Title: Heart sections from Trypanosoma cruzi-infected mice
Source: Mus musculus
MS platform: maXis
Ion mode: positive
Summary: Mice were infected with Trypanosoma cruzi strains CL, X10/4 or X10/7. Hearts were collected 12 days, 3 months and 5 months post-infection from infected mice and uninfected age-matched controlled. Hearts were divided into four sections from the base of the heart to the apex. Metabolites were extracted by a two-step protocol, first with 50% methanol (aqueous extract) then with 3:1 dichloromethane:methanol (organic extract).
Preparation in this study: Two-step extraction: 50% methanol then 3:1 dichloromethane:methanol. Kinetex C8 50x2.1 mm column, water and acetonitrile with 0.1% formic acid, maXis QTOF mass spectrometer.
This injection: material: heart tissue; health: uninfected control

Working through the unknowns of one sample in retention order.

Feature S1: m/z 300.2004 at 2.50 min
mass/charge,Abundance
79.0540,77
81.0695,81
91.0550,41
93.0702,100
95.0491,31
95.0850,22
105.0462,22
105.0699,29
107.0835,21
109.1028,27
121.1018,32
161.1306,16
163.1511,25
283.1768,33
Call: Ion formula probably C16H30NO2S+. This scan alone may not settle the call. (p = 0.62)

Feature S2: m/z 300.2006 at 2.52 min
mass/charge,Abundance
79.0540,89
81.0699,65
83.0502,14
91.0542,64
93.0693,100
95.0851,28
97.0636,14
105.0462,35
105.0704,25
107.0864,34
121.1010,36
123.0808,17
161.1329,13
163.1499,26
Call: Ion formula probably C16H30NO2S+. This scan alone may not settle the call. (p = 0.65)

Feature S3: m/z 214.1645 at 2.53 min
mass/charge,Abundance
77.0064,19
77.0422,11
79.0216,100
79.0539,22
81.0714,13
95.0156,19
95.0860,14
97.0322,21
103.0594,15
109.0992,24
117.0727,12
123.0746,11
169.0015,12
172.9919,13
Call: Small ions: 95.0860 C7H11+, 81.0714 C6H9+. No confident formula. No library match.

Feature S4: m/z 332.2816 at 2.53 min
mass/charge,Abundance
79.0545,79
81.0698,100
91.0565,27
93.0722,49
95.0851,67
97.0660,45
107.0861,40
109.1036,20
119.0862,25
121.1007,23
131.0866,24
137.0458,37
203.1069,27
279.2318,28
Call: Ion formula probably C18H38NO4+. This spectrum alone may not be enough to confirm it. (p = 0.51)

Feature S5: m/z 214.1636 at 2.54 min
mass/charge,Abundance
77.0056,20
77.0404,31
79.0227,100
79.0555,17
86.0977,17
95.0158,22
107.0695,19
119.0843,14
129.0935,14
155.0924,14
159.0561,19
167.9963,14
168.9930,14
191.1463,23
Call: Small ions: 86.0977 C5H12N+. Commonly read as 86.0977 (leucine or isoleucine immonium), though other structures fit. No confident formula. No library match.

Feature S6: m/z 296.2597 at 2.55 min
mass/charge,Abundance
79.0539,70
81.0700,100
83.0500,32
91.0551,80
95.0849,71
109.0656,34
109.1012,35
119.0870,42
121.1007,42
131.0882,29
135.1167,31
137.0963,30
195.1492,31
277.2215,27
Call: Peaks explained: 121.1007 C9H13+, 119.0870 C9H11+, 95.0849 C7H11+, 91.0551 C7H7+, 81.0700 C6H9+, 79.0539 C6H7+. Likely formula C18H30O2 ([M+NH4]+, ion C18H34NO2+). (p = 0.85)

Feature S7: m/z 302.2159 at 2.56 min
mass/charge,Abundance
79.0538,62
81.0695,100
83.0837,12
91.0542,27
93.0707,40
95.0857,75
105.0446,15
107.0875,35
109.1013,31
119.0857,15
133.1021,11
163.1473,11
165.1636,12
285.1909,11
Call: Mass differences fit NH3 to 285.1909. Candidate ion formulas, none certain: C16H32NO2S+ (score 0.57, explains 80%). The first would be C16H31NO2S as [M+H]+. If C16H32NO2S+: assigned ions: 109.1013 C8H13+, 95.0857 C7H11+, 93.0707 C7H9+, 91.0542 C7H7+, 81.0695 C6H9+, 79.0538 C6H7+. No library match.

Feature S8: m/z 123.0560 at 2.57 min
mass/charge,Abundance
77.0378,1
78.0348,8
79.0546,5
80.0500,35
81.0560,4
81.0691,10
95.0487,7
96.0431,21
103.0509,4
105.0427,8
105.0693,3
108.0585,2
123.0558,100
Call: Mass differences fit HNCO to 80.0500, CH3NO to 78.0348. Peaks explained: 96.0431 C5H6NO+, 80.0500 C5H6N+, 78.0348 C5H4N+. Likely Nicotinamide, NC(=O)c1cccnc1 (C6H6N2O, [M+H]+). Likely class: Pyridines and derivatives. (p = 0.84).
Structure candidates for C6H6N2O [M+H]+, most likely first: Nicotinamide, NC(=O)c1cccnc1 (0.84) | Isonicotinamide, NC(=O)c1ccncc1 (0.05) | not listed (0.11)

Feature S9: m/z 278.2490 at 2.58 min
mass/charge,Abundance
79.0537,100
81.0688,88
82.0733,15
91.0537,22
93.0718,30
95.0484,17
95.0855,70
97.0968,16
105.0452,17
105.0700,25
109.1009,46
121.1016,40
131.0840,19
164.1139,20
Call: Main product ions: 95.0855 C7H11+, 81.0688 C6H9+, 79.0537 C6H7+. Ion formula probably C18H32NO+. (p = 0.79)

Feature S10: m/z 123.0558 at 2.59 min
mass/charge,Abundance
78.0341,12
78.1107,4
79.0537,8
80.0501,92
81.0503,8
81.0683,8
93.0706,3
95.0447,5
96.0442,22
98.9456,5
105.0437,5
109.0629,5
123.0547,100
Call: Mass differences fit HCN to 96.0442, HNCO to 80.0501, CH3NO to 78.0341. Assigned ions: 105.0437 C6H5N2+, 96.0442 C5H6NO+, 80.0501 C5H6N+, 78.0341 C5H4N+. Likely Nicotinamide, NC(=O)c1cccnc1 (C6H6N2O, [M+H]+). Likely class: Pyridines and derivatives. (p = 0.88).
Structure candidates for C6H6N2O [M+H]+, most likely first: Nicotinamide, NC(=O)c1cccnc1 (0.88) | not listed (0.12)

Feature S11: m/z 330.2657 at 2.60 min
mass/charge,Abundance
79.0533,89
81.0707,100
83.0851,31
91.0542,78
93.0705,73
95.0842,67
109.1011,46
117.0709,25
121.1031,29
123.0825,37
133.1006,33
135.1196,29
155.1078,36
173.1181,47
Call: Fragment formulas: 81.0707 C6H9+, 79.0533 C6H7+. Ion formula probably C18H36NO4+. (p = 0.73)

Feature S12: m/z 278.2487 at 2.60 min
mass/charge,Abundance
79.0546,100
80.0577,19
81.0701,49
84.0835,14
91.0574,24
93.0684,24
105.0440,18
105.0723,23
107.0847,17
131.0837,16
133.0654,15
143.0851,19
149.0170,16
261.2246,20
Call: Peaks explained: 93.0684 C7H9+, 81.0701 C6H9+, 79.0546 C6H7+. Ion formula probably C18H32NO+.

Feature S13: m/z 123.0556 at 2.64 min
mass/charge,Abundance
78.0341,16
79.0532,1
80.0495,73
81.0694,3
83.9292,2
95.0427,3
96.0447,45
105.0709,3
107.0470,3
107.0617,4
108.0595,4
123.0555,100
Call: Mass differences fit HCN to 96.0447, HNCO to 80.0495, CH3NO to 78.0341. Likely Nicotinamide, NC(=O)c1cccnc1 (C6H6N2O, [M+H]+). Likely class: Pyridines and derivatives. This scan alone may not settle the call. (p = 0.81).
Structure candidates for C6H6N2O [M+H]+, most likely first: Nicotinamide, NC(=O)c1cccnc1 (0.81) | not listed (0.19)

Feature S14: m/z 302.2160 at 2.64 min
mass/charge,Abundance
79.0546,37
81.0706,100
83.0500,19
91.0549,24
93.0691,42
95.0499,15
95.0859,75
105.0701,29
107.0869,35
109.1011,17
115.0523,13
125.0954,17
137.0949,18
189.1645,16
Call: Small ions: 107.0869 C8H11+, 81.0706 C6H9+. Candidate ion formulas, none certain: C16H32NO2S+ (score 0.39, explains 78%). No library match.

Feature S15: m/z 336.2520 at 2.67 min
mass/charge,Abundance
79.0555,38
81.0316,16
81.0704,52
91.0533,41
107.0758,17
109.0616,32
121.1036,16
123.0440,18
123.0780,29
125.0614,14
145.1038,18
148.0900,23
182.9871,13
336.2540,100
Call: Small ions: 125.0614 C7H9O2+, 81.0704 C6H9+, 79.0555 C6H7+. No confident formula. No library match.

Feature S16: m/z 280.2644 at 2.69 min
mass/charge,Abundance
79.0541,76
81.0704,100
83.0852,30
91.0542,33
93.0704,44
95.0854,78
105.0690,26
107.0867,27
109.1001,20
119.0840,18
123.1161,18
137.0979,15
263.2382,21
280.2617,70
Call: Mass differences fit NH3 to 263.2382. Fragment formulas: 95.0854 C7H11+, 81.0704 C6H9+. Composition C18H34NO+; not identified further. (p = 0.99)

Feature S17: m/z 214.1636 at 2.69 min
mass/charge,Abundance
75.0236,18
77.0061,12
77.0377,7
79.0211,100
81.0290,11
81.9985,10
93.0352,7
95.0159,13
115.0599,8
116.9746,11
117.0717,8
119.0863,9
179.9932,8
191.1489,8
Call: No confident formula. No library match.

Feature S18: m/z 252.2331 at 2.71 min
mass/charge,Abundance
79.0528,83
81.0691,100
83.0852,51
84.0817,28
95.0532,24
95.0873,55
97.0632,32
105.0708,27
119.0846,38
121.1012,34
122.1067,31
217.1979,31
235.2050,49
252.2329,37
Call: Mass differences fit NH3 to 235.2050. Ion formula probably C16H30NO+. (p = 0.72)

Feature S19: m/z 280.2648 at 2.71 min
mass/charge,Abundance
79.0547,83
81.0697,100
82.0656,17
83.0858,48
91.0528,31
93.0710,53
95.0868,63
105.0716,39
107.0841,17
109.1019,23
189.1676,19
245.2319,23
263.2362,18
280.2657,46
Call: Mass differences fit NH3 to 263.2362. Peaks explained: 81.0697 C6H9+, 79.0547 C6H7+. Composition C18H34NO+; not identified further. (p = 0.99)

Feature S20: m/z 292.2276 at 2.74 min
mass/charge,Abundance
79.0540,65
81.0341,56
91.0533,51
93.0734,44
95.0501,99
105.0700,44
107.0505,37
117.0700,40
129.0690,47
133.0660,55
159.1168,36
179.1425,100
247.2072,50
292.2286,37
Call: Mass differences fit CH3NO to 247.2072. Main product ions: 179.1425 C12H19O+, 133.0660 C9H9O+, 95.0501 C6H7O+, 91.0533 C7H7+, 81.0341 C5H5O+, 79.0540 C6H7+. Ion formula probably C18H30NO2+. (p = 0.84)

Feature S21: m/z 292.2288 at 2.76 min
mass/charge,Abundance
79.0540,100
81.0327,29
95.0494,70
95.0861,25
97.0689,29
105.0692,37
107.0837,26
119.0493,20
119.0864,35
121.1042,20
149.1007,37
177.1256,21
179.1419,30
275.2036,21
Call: Mass differences fit NH3 to 275.2036. Main product ions: 95.0494 C6H7O+, 79.0540 C6H7+. Ion formula probably C18H30NO2+. (p = 0.83)

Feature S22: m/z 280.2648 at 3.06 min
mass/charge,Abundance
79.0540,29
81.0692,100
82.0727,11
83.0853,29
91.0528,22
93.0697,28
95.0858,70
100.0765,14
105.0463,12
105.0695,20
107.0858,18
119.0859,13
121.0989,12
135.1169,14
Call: Peaks explained: 95.0858 C7H11+, 83.0853 C6H11+, 81.0692 C6H9+. Composition C18H34NO+; not identified further. (p = 0.99)

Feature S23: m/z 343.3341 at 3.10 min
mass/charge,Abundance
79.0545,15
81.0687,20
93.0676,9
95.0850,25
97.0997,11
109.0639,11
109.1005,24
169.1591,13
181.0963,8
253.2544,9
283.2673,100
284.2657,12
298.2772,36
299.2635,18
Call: Mass differences fit C2H7N to 298.2772. Small ions: 97.0997 C7H13+. No confident formula. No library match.

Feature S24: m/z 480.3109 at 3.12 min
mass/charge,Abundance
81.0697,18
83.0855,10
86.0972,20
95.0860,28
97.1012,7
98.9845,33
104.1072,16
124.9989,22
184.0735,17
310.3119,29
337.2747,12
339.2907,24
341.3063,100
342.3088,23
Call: Mass differences fit C2H8NO4P to 339.2907. Peaks explained: 341.3063 C21H41O3+, 98.9845 H4O4P+. Ion formula probably C23H47NO7P+. Likely class: Glycerophospholipids. (p = 0.65)

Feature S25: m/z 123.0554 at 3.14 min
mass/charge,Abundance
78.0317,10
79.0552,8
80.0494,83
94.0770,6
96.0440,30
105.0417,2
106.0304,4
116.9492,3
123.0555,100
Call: Mass differences fit HCN to 96.0440, HNCO to 80.0494. Fragment formulas: 106.0304 C6H4NO+, 96.0440 C5H6NO+, 80.0494 C5H6N+. Likely Nicotinamide, NC(=O)c1cccnc1 (C6H6N2O, [M+H]+). Likely class: Pyridines and derivatives. (p = 0.89).
Structure candidates for C6H6N2O [M+H]+, most likely first: Nicotinamide, NC(=O)c1cccnc1 (0.89) | not listed (0.11)

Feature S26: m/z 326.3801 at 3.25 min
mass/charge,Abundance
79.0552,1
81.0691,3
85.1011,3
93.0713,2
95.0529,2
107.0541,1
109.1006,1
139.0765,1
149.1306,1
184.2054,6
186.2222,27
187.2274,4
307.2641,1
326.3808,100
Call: Peaks explained: 186.2222 C12H28N+, 184.2054 C12H26N+, 85.1011 C6H13+. [M]+ of C22H48N; a weak lead is Didecyl-dimethylammonium, CCCCCCCCCC[N+](C)(C)CCCCCCCCCC or something close to it. Likely class: Organonitrogen compounds. (p = 0.58).
Structure candidates for C22H48N [M]+, most likely first: Didecyl-dimethylammonium, CCCCCCCCCC[N+](C)(C)CCCCCCCCCC (0.58) | not listed (0.42)

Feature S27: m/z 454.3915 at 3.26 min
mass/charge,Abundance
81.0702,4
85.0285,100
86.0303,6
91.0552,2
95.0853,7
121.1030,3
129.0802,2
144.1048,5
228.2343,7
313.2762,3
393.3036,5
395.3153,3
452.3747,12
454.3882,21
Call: Fragments: 228.2343 C14H30NO+, 95.0853 C7H11+, 85.0285 C4H5O2+. A weak lead: CAR 20:1, C27H52NO4, [M]+. (p = 0.57)

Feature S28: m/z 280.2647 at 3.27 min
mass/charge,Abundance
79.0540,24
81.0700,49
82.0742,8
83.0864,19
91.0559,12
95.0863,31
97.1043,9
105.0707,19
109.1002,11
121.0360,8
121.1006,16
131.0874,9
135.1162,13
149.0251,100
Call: Fragments: 95.0863 C7H11+, 81.0700 C6H9+, 79.0540 C6H7+. Ion formula probably C18H34NO+. (p = 0.68)

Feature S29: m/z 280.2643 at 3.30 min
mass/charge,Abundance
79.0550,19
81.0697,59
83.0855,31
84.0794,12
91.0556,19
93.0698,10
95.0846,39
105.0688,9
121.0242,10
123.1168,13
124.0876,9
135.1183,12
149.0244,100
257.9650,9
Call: Peaks explained: 123.1168 C9H15+, 95.0846 C7H11+, 91.0556 C7H7+, 83.0855 C6H11+, 81.0697 C6H9+, 79.0550 C6H7+. Ion formula probably C18H34NO+. (p = 0.86)
